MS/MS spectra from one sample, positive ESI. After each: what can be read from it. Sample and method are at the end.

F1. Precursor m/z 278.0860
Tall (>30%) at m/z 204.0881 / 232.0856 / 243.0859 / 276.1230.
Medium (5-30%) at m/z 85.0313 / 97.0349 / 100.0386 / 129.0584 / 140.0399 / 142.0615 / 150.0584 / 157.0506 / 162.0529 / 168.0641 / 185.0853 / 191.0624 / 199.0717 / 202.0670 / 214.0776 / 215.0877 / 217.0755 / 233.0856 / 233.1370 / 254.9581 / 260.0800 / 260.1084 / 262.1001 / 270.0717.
Low-mass fragments fit 100.0386 C4H6NO2+. No confident formula. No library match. It comes off at 0.6 min.

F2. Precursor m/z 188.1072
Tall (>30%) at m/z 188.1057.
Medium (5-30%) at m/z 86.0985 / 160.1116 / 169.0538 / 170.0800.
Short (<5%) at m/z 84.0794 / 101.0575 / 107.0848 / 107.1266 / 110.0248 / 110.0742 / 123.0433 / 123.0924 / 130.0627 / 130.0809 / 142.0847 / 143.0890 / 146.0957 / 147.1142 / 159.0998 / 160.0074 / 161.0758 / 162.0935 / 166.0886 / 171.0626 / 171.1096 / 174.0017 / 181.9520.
Neutral losses: CO to 160.1116, C2H2O to 146.0957. Low-mass fragments fit 160.1116 C11H14N+, 146.0957 C10H12N+, 107.0848 C8H11+. No confident formula. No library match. It comes off at 0.6 min.

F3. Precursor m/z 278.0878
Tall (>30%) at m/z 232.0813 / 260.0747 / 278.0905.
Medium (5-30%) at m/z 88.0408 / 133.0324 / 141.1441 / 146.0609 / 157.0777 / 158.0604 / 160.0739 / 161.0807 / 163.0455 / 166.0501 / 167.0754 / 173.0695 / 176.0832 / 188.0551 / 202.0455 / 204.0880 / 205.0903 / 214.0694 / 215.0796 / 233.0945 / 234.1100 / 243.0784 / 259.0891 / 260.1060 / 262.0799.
Neutral losses: CH2O2 to 232.0813, C2H2O3 to 204.0880. Low-mass fragments fit 161.0807 C7H13O4+. No confident formula. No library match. It comes off at 0.6 min.

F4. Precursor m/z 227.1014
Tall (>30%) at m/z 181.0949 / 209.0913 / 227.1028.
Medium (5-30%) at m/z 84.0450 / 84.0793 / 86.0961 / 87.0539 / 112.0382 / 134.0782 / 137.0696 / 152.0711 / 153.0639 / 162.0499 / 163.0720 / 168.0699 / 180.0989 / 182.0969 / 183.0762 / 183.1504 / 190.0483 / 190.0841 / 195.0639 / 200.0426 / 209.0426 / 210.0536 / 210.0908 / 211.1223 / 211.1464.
Tentative composition C10H15N2O4+. A better scan would help confirm this. It comes off at 0.6 min.

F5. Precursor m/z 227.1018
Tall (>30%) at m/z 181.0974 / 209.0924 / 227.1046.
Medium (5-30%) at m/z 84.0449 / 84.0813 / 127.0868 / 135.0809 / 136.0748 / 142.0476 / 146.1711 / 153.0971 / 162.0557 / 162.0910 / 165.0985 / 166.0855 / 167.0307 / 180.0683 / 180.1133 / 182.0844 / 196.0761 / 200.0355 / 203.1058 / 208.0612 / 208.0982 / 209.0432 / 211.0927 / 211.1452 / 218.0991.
Neutral losses: H2O to 209.0924, CH2O2 to 181.0974. Tentative formulas, best first: C10H15N2O4+ 0.93. Top candidate: [M+H]+ of C10H14N2O4. If C10H15N2O4+: main product ions: 209.0924 C10H13N2O3+, 181.0974 C9H13N2O2+, 166.0855 C9H12NO2+, 162.0557 C9H8NO2+, 136.0748 C8H10NO+, 135.0809 C9H11O+, 127.0868 C6H11N2O+, 84.0813 C5H10N+, 84.0449 C4H6NO+. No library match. It comes off at 0.6 min.

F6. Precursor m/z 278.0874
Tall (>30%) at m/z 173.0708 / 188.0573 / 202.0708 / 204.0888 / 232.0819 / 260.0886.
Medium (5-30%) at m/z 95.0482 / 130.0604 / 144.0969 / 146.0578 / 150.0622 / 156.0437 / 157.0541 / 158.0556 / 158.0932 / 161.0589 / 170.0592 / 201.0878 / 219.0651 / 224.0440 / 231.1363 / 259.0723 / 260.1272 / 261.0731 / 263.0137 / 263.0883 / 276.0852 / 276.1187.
Neutral losses: CH2O2 to 232.0819. No confident formula. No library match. It comes off at 0.6 min.

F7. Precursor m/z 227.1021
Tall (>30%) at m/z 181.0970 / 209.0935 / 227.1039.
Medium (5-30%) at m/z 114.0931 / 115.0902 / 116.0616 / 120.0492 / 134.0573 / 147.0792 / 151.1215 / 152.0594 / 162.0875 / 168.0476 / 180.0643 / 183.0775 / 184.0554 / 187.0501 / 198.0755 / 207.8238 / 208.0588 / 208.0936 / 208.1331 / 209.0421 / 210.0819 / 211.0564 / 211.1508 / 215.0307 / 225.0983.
Neutral losses: CH2O2 to 181.0970. No confident formula. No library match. It comes off at 0.6 min.

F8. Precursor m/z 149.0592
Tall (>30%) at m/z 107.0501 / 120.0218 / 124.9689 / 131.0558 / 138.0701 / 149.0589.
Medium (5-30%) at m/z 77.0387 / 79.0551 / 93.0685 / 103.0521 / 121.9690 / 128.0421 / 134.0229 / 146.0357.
Tentative composition C9H9O2+. It comes off at 0.7 min.

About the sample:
Species: Homo sapiens
MS platform: maXis impact HD
Study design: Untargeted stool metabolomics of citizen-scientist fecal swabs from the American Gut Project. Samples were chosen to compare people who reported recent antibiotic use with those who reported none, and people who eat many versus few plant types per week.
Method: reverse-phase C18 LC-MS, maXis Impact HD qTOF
Material: stool (fecal swab)
Extract: 90% ethanol-water
Data set: American Gut Phase 1 - Metabolomics
